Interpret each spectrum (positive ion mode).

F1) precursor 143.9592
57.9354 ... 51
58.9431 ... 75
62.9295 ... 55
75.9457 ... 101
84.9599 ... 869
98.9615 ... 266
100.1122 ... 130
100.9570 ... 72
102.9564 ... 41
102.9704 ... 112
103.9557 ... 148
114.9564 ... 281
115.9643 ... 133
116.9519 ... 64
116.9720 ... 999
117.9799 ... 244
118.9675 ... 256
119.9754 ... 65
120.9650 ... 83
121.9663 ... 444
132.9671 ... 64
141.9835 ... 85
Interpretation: Likely inorganic or metal-containing ion. Eluted at 204 s.

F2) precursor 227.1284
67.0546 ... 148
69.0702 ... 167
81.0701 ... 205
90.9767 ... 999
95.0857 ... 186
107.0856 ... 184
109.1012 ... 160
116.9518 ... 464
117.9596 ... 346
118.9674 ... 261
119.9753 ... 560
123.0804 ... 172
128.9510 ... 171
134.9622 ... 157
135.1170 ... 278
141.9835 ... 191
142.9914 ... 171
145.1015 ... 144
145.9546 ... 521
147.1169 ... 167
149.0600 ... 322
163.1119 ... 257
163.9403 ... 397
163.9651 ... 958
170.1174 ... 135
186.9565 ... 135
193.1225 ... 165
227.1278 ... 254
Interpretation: The ion is C12H19O4+. A better scan would help confirm this. Some main peaks are unassigned, so the spectrum may be mixed. Eluted at 203 s.

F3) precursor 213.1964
55.0548 ... 53 C4H7+
57.0704 ... 79 C4H9+
61.0401 ... 106
69.0703 ... 90 C5H9+
73.0400 ... 999 C2H5N2O+
81.0701 ... 63 C6H9+
83.0858 ... 182 C6H11+
88.0757 ... 41 C4H10NO+
93.0700 ... 45 C7H9+
95.0856 ... 122 C7H11+
97.0648 ... 52 C6H9O+
97.1013 ... 146 C7H13+
107.0855 ... 75 C8H11+
109.1014 ... 118 C8H13+
111.0805 ... 49 C7H11O+
119.0857 ... 55
121.1012 ... 178 C9H13+
123.0805 ... 93
135.1171 ... 102 C10H15+
137.0963 ... 227
149.1327 ... 123 C11H17+
159.1169 ... 53
170.1904 ... 67 C11H24N+
177.1275 ... 104
195.1383 ... 99
213.1963 ... 911 precursor
Interpretation: C12H25N2O+; most likely C12H24N2O as [M+H]+. No structure assigned. Eluted at 206 s.

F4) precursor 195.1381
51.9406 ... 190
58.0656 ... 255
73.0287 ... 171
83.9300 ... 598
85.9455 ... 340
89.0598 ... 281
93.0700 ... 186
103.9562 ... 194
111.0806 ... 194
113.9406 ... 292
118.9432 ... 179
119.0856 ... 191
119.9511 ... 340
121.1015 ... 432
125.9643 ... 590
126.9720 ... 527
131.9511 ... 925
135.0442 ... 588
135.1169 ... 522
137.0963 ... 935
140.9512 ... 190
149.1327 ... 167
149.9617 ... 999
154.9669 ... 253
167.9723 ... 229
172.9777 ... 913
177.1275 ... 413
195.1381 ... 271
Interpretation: C12H19O2+; most likely C12H18O2 as [M+H]+. No structure assigned. Some main peaks are unassigned, so the spectrum may be mixed. Eluted at 206 s.

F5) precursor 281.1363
59.0496 ... 69 C3H7O+
74.8747 ... 56
84.8875 ... 64
84.9597 ... 60
89.0598 ... 270 C4H9O2+
90.9769 ... 81
91.8917 ... 56
95.0857 ... 69 C7H11+
99.0443 ... 66 C5H7O2+
117.0703 ... 99 C9H9+
147.1015 ... 73 C7H15O3+
176.0142 ... 67
216.9509 ... 72
281.1363 ... 999 precursor
Interpretation: C13H22NaO5+; most likely C13H22O5 as [M+Na]+. No structure assigned. Another ion of the same compound would help confirm this. Eluted at 203 s.

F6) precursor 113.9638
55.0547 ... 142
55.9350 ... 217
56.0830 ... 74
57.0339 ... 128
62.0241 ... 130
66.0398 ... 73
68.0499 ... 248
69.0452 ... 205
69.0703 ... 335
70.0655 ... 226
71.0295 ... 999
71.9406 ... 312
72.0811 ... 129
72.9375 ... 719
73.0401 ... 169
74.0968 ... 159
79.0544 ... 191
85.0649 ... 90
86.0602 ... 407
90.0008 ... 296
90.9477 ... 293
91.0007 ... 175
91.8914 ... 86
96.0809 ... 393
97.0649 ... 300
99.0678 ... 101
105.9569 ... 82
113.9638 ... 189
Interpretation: No annotation. Eluted at 205 s.

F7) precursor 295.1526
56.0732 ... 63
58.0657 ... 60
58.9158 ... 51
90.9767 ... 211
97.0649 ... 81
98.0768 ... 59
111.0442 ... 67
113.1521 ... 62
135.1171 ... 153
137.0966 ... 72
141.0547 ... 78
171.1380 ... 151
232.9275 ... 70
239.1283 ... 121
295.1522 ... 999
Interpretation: Fragments with one fitting formula: 171.1380 C10H19O2+, 141.0547 C7H9O3+, 137.0966 C9H13O+, 135.1171 C10H15+, 111.0442 C6H7O2+, 97.0649 C6H9O+. Eluted at 205 s.

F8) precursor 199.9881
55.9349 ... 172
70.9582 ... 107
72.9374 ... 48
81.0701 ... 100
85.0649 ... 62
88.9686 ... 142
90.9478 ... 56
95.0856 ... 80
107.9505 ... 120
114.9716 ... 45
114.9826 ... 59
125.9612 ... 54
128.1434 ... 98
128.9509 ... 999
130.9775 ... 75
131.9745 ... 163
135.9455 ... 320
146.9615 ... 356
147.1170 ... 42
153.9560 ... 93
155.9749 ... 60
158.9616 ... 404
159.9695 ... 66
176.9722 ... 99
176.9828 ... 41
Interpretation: Likely inorganic or metal-containing ion. Eluted at 203 s.

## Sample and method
Organism: Mus musculus
Acquired on: Q Exactive
Sample: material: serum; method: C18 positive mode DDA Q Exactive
Study: Maternal Infant Mouse Antibiotics
Tags: antibiotics, milk
